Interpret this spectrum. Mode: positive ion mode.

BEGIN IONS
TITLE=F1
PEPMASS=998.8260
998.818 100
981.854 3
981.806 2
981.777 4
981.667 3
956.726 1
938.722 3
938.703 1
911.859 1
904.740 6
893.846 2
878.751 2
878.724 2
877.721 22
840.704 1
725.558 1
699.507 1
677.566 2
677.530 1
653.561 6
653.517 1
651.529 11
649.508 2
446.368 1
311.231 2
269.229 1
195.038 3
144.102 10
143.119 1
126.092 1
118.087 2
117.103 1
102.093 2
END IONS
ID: By mass alone: 118.087 C5H12NO2+, 117.103 C5H13N2O+. Observed at 619 s.

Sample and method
Species: Homo sapiens
Method: positive mode QTOF
Material: fasted plasma
Clinical group: bipolar disorder (type I)
Study: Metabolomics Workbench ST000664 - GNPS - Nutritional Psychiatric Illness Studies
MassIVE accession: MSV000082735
